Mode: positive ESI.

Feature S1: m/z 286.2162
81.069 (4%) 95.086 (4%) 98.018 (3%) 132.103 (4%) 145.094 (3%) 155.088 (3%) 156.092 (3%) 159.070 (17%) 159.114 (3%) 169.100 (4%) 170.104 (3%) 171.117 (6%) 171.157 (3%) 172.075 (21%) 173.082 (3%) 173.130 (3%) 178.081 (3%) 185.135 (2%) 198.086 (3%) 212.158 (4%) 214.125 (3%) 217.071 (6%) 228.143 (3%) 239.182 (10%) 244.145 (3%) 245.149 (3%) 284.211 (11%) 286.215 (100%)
Best ion formula, uncertain: C19H28NO+. RT 5.8 min.

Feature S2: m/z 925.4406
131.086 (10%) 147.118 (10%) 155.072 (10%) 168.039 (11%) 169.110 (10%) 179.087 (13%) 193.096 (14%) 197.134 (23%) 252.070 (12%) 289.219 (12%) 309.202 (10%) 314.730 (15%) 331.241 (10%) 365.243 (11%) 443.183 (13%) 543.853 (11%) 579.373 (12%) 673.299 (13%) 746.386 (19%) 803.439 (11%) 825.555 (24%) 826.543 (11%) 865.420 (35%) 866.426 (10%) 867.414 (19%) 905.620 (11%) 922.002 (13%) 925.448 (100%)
Mass differences fit C2H4O2 to 865.420. Fragments with one fitting formula: 168.039 C6H6N3O3+, 131.086 C10H11+. RT 6.1 min.

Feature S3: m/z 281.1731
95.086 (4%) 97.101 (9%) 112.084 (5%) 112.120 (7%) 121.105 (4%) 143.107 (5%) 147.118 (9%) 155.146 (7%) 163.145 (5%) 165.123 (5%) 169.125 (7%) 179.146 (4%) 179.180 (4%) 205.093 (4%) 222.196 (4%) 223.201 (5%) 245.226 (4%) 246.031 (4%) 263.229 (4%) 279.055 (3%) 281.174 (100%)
Composition C14H26NaO4+; not identified further. Another ion of the same compound would help confirm this. RT 6.2 min.

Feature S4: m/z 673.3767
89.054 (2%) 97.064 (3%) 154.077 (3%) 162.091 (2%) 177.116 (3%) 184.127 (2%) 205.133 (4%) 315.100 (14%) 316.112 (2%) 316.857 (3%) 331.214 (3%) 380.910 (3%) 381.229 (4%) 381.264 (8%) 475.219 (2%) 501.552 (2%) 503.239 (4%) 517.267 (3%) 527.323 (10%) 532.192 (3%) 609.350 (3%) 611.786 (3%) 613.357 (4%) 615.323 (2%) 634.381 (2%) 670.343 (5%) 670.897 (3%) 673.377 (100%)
Best ion formula, uncertain: C32H58NaO13+. RT 6.0 min.

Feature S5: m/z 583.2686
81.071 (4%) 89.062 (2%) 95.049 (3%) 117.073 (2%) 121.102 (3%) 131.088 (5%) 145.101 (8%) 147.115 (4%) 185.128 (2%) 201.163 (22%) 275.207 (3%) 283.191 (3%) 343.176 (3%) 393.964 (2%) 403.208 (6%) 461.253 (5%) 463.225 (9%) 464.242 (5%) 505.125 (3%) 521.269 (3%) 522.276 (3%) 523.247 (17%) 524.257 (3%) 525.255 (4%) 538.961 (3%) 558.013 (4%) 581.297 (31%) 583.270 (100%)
Best ion formula, uncertain: C27H44NaO12+. This scan alone may not settle the call. RT 5.7 min.
Peak assignments: 81.071 = C6H9+; 95.049 = C6H7O+; 121.102 = C9H13+; 145.101 = C11H13+; 201.163 = C15H21+; 283.191 = C16H27O4+; 343.176 = C17H27O7+; 403.208 = C21H32NaO6+; 461.253 = C26H37O7+; 464.242 = C25H36O8+•; 521.269 = C26H42NaO9+ loss of CH2O3; 523.247 = C25H40NaO10+ loss of C2H4O2; 583.270 = precursor

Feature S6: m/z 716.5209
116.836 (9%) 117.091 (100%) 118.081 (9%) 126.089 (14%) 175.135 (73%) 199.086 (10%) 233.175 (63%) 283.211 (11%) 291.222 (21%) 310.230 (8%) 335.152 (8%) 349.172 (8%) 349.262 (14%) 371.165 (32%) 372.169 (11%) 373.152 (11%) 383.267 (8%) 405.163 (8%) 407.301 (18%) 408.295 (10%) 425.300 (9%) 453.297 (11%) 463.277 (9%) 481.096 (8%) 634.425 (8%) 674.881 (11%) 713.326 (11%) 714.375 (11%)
Best ion formula, uncertain: C36H75O13+. What was isolated is the M+1 isotope of that ion. RT 5.6 min.

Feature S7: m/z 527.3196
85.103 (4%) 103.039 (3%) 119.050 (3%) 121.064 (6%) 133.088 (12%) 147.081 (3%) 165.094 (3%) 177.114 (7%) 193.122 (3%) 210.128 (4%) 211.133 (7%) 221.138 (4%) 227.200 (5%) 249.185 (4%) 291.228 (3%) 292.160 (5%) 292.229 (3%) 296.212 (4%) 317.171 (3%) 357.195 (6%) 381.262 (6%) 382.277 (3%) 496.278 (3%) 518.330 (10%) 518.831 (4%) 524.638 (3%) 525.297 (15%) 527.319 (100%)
Composition C26H48NaO9+; not identified further. This scan alone may not settle the call. RT 6.4 min.

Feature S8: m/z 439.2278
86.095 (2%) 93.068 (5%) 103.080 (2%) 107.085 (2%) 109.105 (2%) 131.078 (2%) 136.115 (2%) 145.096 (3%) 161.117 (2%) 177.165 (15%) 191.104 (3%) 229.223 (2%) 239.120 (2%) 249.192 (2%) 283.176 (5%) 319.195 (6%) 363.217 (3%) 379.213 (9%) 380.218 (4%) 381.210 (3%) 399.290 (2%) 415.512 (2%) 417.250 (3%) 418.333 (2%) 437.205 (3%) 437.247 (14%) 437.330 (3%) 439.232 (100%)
Fragments with one fitting formula: 145.096 C6H13N2O2+, 107.085 C8H11+. RT 6.0 min.

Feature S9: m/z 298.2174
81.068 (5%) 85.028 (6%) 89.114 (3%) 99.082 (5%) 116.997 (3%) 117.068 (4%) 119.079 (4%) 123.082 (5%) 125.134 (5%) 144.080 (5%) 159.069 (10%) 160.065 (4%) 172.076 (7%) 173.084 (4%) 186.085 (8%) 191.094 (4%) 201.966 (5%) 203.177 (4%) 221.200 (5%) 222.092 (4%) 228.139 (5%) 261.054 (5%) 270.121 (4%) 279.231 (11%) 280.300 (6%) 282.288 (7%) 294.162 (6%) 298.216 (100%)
Composition C20H28NO+; not identified further. This scan alone may not settle the call. RT 5.8 min.

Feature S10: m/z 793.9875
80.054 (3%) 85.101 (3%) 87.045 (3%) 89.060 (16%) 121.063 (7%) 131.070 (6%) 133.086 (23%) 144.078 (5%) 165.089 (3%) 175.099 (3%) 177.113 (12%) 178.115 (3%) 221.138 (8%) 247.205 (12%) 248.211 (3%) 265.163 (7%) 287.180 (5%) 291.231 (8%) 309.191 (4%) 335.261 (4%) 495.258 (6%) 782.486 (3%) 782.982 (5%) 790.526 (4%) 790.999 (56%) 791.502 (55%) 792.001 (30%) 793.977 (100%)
Fragments with one fitting formula: 89.060 C4H9O2+, 85.101 C6H13+. Possible markers: 89.060 (polyethylene glycol unit). RT 6.2 min.

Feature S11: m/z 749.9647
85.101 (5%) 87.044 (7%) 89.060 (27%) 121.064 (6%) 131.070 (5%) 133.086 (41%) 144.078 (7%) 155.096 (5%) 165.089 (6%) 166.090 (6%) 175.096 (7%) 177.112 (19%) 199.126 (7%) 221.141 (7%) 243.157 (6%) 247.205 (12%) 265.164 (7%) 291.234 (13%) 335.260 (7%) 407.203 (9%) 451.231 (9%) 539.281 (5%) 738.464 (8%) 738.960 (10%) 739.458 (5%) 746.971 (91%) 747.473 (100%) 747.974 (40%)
Fragments with one fitting formula: 131.070 C6H11O3+, 89.060 C4H9O2+, 87.044 C4H7O2+. Possible markers: 89.060 (polyethylene glycol unit). RT 6.3 min.

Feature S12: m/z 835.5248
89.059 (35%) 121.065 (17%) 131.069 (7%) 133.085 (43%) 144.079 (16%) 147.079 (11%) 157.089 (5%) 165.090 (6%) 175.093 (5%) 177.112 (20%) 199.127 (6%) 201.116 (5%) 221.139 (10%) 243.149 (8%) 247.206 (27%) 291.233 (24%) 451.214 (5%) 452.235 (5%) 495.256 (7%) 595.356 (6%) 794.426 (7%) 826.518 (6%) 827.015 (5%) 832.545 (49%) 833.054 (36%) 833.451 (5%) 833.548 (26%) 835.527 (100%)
Fragments with one fitting formula: 121.065 C8H9O+, 89.059 C4H9O2+. Possible markers: 89.059 (polyethylene glycol unit). RT 6.2 min.

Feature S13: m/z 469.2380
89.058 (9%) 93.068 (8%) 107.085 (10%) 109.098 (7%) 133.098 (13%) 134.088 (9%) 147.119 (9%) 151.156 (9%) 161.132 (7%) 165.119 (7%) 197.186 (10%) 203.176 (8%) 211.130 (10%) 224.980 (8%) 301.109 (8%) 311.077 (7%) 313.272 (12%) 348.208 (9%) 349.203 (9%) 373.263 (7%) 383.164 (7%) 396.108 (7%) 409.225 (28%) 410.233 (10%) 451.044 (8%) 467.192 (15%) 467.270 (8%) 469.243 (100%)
Fragments with one fitting formula: 161.132 C12H17+, 107.085 C8H11+. RT 5.7 min.

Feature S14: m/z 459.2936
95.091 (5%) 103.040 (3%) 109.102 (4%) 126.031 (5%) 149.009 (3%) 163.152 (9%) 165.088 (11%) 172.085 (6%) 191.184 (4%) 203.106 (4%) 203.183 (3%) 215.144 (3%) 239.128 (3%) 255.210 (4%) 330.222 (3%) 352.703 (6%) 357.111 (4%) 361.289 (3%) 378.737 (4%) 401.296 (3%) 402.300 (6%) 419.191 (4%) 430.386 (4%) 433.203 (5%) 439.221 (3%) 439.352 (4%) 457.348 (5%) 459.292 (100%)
Fragments with one fitting formula: 103.040 C4H7O3+. RT 6.0 min.

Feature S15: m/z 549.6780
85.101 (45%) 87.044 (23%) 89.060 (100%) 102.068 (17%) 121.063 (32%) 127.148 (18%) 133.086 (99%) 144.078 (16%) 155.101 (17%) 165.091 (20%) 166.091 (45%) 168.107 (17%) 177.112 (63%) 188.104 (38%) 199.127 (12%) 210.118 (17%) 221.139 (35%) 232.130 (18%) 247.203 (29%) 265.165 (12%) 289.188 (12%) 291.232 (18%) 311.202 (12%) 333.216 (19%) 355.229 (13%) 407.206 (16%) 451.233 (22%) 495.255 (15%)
Fragments with one fitting formula: 127.148 C9H19+, 89.060 C4H9O2+, 87.044 C4H7O2+, 85.101 C6H13+. Possible markers: 89.060 (polyethylene glycol unit). RT 6.2 min.

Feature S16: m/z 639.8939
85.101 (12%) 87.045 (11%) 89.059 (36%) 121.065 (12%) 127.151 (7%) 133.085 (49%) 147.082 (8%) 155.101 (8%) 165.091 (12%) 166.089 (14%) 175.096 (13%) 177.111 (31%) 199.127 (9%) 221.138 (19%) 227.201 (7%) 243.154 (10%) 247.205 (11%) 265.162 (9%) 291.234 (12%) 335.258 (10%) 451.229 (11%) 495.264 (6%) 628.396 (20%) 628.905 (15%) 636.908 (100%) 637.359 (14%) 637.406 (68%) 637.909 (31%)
Fragments with one fitting formula: 121.065 C8H9O+, 89.059 C4H9O2+, 87.045 C4H7O2+, 85.101 C6H13+. Possible markers: 89.059 (polyethylene glycol unit). RT 6.3 min.

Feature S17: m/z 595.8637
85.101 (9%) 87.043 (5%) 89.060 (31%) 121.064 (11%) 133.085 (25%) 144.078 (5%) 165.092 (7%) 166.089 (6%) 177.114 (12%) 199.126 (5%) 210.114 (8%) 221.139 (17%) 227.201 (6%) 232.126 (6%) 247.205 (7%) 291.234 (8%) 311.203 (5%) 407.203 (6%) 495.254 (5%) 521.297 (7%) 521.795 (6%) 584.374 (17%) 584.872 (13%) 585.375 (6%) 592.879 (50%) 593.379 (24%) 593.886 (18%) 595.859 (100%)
Fragments with one fitting formula: 89.060 C4H9O2+, 85.101 C6H13+. Possible markers: 89.060 (polyethylene glycol unit). RT 6.3 min.

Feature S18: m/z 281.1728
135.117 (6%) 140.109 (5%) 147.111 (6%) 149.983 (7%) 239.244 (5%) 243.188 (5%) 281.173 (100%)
Best ion formula, uncertain: C14H26NaO4+. This scan alone may not settle the call. RT 5.7 min.

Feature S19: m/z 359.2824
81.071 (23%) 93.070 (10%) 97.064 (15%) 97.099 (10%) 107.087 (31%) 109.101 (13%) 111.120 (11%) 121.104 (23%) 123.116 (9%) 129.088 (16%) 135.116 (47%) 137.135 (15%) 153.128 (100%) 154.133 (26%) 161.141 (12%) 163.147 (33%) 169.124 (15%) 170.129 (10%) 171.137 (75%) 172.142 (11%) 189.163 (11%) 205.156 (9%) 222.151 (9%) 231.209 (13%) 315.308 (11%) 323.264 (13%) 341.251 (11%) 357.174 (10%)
Fragments with one fitting formula: 153.128 C10H17O+, 135.116 C10H15+, 123.116 C9H15+, 109.101 C8H13+, 93.070 C7H9+. RT 6.4 min.

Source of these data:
Species: Homo sapiens
Mass spectrometer: maXis impact HD
Material: stool (fecal swab)
Method: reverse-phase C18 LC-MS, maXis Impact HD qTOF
Extract: 90% ethanol-water
Title: American Gut Phase 1 - Metabolomics
Tags: human, stool, fecal, metabolome
